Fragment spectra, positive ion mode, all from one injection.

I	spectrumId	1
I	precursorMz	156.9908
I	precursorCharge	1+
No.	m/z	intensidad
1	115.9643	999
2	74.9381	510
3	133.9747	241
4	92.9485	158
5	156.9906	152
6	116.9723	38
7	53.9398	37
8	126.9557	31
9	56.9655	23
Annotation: Reads as inorganic or metal-containing ion. Estimated probability 0.80. Eluted at 5.7 min.

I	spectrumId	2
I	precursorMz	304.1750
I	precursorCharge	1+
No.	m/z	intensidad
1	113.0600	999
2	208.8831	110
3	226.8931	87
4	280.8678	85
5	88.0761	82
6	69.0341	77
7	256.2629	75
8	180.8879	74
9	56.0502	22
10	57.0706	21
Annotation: Likely C=C(C)C(=O)OCCOCCOCCOC(=O)C(=C)C (C14H22O6, [M+NH4]+). Estimated probability 0.74. Eluted at 5.7 min.
Peak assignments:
  m/z 113.0600 C6H9O2+
  m/z 69.0341 C4H5O+
Ranked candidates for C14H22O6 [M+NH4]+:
  C=C(C)C(=O)OCCOCCOCCOC(=O)C(=C)C, p=0.74
  none of these, p=0.26

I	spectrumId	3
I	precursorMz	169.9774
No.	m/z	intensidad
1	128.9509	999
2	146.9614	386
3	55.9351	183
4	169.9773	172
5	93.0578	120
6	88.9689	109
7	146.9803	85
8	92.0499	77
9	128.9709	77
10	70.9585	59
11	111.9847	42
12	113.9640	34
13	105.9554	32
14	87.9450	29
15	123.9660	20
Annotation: Reads as inorganic or metal-containing ion. Estimated probability 0.80. Eluted at 5.8 min.

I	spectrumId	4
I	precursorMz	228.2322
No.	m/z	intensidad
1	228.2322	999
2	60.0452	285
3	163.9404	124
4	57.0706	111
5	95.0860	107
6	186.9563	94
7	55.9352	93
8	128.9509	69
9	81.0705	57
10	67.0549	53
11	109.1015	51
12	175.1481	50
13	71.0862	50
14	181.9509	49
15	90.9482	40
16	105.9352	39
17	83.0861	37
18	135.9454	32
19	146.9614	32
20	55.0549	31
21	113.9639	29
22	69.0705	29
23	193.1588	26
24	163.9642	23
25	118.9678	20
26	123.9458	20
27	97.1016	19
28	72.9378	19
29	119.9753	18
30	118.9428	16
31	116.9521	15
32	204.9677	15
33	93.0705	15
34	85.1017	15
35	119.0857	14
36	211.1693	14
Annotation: C14H30NO+; most likely C14H29NO as [M+H]+. No structure assigned. Estimated probability 0.73. Eluted at 5.8 min.
Peak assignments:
  m/z 228.2322 precursor
  m/z 109.1015 C8H13+
  m/z 97.1016 C7H13+
  m/z 95.0860 C7H11+
  m/z 93.0705 C7H9+
  m/z 85.1017 C6H13+
  m/z 83.0861 C6H11+
  m/z 81.0705 C6H9+
  m/z 71.0862 C5H11+
  m/z 69.0705 C5H9+
  m/z 67.0549 C5H7+
  m/z 60.0452 C2H6NO+
  m/z 57.0706 C4H9+
  m/z 55.0549 C4H7+
Ranked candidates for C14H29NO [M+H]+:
  N-dodecylacetamide, CCCCCCCCCCCCNC(C)=O, p=0.16
  CC(=O)NCCCCCCCCCC(C)C (in silico), p=0.04
  none of these, p=0.80

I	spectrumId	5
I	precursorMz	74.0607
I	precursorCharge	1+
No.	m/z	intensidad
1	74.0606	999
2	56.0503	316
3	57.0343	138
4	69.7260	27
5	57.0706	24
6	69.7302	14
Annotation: Best ion formula, uncertain: C3H8NO+. Estimated probability 0.89. Eluted at 5.8 min.
Peak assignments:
  m/z 74.0606 precursor
  m/z 57.0343 C3H5O+
  m/z 56.0503 C3H6N+
Ranked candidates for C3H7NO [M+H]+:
  2-aminoprop-2-en-1-ol, C=C(N)CO, p=0.15
  N-Methylacetamide, CNC(C)=O, p=0.11
  Propanamide, CCC(N)=O, p=0.09
  3-aminoprop-2-en-1-ol, NC=CCO, p=0.08
  Aminoacetone, CC(=O)CN, p=0.07
  none of these, p=0.50

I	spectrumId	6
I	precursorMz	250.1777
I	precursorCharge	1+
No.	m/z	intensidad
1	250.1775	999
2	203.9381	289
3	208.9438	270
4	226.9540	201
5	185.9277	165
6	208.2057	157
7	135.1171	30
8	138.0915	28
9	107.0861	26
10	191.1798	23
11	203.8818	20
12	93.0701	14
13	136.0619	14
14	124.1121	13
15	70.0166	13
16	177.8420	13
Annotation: Reads as inorganic or metal-containing ion. Estimated probability 0.80. Eluted at 5.9 min.

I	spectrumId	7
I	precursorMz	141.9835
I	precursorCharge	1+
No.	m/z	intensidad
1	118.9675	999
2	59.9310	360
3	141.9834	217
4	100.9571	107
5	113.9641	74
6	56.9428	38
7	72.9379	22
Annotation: Reads as inorganic or metal-containing ion. Estimated probability 0.80. Eluted at 5.9 min.

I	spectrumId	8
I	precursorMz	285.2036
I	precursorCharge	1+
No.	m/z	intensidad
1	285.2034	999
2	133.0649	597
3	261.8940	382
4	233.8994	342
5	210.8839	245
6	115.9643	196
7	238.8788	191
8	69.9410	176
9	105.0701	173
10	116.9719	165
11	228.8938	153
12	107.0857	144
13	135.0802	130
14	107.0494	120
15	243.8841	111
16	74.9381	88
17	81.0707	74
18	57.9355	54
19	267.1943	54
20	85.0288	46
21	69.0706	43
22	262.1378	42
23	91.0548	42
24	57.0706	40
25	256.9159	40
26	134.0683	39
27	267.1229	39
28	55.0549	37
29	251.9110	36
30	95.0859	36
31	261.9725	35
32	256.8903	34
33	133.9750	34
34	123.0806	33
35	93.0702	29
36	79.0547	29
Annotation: Fragments with one fitting formula: 85.0288 C4H5O2+, 81.0707 C6H9+, 69.0706 C5H9+, 57.0706 C4H9+, 55.0549 C4H7+. Eluted at 5.9 min.

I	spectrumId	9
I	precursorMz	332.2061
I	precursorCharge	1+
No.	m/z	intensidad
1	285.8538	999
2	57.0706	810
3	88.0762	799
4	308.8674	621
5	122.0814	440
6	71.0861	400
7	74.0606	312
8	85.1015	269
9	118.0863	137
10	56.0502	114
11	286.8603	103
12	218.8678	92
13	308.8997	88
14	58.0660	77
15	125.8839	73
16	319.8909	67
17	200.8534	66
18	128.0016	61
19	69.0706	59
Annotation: Fragments with one fitting formula: 122.0814 C4H12NO3+, 118.0863 C5H12NO2+, 88.0762 C4H10NO+, 85.1015 C6H13+, 74.0606 C3H8NO+, 71.0861 C5H11+, 69.0706 C5H9+, 58.0660 C3H8N+, 57.0706 C4H9+, 56.0502 C3H6N+. Eluted at 5.9 min.

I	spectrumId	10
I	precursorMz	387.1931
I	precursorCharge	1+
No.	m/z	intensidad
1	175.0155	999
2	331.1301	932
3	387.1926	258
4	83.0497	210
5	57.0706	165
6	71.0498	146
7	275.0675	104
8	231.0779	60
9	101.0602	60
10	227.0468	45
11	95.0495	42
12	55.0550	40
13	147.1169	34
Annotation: Best ion formula, uncertain: C21H27N2O5+. Estimated probability 0.75. Eluted at 5.9 min.
Peak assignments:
  m/z 387.1926 precursor
  m/z 331.1301 C17H19N2O5+
  m/z 275.0675 C13H11N2O5+
  m/z 231.0779 C12H11N2O3+
  m/z 227.0468 C12H7N2O3+
  m/z 101.0602 C5H9O2+
  m/z 95.0495 C6H7O+
  m/z 83.0497 C5H7O+
  m/z 71.0498 C4H7O+
  m/z 57.0706 C4H9+

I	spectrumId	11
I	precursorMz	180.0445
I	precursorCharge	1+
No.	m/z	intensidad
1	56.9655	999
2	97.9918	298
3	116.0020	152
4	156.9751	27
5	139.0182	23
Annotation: Likely calcium adduct ion: CaC6H10N3O+. Estimated probability 0.59. Eluted at 5.9 min.

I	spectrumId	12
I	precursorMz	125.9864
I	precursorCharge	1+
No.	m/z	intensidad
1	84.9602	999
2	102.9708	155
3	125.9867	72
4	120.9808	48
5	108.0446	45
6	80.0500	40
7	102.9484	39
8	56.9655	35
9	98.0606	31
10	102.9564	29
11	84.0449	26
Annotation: Likely calcium adduct ion: CaC3H4NO2+. Estimated probability 0.65. Eluted at 5.9 min.

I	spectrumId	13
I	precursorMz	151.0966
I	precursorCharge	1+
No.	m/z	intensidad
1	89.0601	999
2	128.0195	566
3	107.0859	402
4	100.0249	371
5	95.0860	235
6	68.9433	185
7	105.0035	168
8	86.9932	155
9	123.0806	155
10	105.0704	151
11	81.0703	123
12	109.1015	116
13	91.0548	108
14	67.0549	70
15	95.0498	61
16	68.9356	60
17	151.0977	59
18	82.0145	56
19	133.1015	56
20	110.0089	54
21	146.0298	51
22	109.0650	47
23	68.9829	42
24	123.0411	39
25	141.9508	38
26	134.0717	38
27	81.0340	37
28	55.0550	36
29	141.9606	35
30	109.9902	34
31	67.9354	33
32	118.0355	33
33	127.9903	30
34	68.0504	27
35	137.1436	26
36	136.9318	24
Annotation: Likely Triethylene glycol, OCCOCCOCCO (C6H14O4, [M+H]+). Some main peaks are unassigned, so the spectrum may be mixed. Eluted at 6.0 min.

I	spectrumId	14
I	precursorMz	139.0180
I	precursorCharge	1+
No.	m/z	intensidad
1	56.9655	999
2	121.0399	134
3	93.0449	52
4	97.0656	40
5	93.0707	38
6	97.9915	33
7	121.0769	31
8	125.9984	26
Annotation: Likely calcium adduct ion: CaC4H7N2O+. A better scan would help confirm this. Estimated probability 0.90. Eluted at 6.0 min.

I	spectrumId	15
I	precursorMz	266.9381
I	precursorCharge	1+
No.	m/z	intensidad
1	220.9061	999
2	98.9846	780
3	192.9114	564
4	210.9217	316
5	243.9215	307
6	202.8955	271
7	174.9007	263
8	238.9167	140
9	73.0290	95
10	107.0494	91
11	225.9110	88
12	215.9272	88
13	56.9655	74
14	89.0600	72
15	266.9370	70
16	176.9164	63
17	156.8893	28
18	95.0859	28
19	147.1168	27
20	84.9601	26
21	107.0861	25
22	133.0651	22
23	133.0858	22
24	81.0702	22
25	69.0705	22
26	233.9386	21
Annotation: Reads as inorganic or metal-containing ion. Estimated probability 0.80. Eluted at 6.0 min.

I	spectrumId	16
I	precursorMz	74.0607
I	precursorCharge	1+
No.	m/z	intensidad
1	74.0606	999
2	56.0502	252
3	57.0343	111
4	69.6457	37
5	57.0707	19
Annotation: Best ion formula, uncertain: C3H8NO+. Estimated probability 0.89. Eluted at 6.0 min.
Peak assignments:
  m/z 74.0606 precursor
  m/z 57.0343 C3H5O+
  m/z 56.0502 C3H6N+
Ranked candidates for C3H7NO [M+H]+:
  2-aminoprop-2-en-1-ol, C=C(N)CO, p=0.15
  N-Methylacetamide, CNC(C)=O, p=0.11
  Propanamide, CCC(N)=O, p=0.09
  3-aminoprop-2-en-1-ol, NC=CCO, p=0.08
  Aminoacetone, CC(=O)CN, p=0.07
  none of these, p=0.50

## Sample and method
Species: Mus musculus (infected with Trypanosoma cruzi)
Acquired on: Q Exactive
Method: polar C18, positive mode, Q Exactive
Extract: methanol (100%)
Treatment: benznidazole
Health: acute Chagas disease
Material: blood plasma
Latitude and longitude as deposited: 35.19 N, 97.44 W
Project: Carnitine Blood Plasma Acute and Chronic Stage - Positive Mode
